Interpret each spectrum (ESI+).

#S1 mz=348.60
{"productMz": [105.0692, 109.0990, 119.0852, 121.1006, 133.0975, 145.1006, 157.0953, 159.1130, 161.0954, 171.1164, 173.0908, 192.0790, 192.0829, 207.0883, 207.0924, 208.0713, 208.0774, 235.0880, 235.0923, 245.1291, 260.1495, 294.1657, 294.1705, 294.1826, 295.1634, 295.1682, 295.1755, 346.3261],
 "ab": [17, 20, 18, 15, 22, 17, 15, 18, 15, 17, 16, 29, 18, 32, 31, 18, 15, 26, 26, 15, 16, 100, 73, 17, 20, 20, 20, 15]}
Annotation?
Low-mass fragments fit 119.0852 C9H11+. No formula scored well. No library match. Retention 1461 s.

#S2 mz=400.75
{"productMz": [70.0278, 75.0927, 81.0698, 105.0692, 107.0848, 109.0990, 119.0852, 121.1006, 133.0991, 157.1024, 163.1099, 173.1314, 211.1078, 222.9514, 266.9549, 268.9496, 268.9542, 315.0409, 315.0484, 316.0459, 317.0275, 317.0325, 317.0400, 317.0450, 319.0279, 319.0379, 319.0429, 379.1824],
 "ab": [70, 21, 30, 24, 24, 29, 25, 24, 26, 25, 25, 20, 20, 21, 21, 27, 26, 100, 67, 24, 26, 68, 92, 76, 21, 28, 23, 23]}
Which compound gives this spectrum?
Low-mass fragments fit 119.0852 C9H11+, 81.0698 C6H9+. No formula scored well. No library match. Retention 1497 s.

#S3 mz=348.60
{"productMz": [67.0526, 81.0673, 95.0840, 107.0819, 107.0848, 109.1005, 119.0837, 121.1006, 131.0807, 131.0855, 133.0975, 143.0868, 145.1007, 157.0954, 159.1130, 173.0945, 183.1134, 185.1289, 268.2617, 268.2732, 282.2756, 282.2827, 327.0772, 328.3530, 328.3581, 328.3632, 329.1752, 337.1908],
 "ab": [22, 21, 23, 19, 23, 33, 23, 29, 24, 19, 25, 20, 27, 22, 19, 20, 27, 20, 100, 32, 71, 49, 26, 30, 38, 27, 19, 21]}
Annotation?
Low-mass fragments fit 131.0855 C10H11+, 107.0819 C3H11N2O2+. No formula scored well. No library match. Retention 1518 s.

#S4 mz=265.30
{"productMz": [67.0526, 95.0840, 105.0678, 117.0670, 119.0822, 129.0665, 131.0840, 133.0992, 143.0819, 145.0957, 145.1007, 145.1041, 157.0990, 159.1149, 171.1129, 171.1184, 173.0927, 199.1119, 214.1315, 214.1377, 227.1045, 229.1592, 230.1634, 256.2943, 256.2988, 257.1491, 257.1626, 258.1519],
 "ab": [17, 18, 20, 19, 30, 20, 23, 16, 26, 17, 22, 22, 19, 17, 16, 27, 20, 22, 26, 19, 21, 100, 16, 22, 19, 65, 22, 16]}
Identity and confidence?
No formula scored well. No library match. Retention 1588 s.

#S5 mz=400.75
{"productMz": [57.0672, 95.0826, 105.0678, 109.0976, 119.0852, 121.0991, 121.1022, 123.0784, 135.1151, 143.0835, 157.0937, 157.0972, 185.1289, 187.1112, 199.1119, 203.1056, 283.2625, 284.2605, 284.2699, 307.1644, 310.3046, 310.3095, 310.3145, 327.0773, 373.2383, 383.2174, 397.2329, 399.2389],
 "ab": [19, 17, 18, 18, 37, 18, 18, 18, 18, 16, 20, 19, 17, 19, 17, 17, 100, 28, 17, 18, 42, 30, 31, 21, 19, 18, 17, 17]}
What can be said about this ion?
Low-mass fragments fit 119.0852 C9H11+. No formula scored well. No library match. Retention 1637 s.

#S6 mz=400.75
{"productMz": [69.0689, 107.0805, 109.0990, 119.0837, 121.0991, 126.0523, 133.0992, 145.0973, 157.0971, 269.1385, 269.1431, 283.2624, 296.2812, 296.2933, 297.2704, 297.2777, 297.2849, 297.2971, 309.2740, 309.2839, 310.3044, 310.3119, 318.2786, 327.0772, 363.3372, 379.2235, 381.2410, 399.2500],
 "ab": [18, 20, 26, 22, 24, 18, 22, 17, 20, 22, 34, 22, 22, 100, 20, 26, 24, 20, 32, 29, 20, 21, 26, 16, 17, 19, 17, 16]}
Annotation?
No formula scored well. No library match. Retention 1688 s.

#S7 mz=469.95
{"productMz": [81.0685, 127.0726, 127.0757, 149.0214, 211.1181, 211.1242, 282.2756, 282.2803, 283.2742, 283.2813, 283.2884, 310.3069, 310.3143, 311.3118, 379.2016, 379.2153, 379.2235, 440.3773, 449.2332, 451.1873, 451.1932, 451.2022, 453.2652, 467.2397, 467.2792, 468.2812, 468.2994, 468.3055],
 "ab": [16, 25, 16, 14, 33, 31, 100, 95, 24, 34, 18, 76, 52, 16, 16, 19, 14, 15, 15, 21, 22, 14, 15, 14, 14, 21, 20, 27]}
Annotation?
Low-mass fragments fit 127.0757 C7H11O2+. No formula scored well. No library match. Retention 1688 s.

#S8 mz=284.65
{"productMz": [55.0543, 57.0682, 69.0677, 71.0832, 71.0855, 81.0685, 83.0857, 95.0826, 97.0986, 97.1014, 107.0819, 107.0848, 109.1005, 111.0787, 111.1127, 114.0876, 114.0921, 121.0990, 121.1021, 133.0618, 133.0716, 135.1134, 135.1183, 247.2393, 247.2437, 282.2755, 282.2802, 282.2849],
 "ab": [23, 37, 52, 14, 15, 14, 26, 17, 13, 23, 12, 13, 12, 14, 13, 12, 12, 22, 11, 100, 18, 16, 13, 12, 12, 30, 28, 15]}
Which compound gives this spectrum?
Low-mass fragments fit 83.0857 C6H11+, 71.0855 C5H11+, 55.0543 C4H7+. No formula scored well. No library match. Retention 1782 s.

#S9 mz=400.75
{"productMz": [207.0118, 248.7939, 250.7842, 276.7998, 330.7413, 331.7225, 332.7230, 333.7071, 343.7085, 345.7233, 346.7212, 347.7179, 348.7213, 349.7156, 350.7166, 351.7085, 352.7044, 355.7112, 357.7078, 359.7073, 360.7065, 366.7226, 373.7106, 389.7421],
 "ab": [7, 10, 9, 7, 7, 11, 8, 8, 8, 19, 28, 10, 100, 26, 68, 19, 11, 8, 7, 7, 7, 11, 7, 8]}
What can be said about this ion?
Likely inorganic or metal-containing ion. Retention 1954 s.

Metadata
Source given for the study: Water
Preparation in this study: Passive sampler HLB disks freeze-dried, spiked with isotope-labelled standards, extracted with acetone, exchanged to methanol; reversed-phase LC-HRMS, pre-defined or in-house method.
Material: drinking water passive sampler extract
Method: in-house method, reversed-phase LC-HRMS
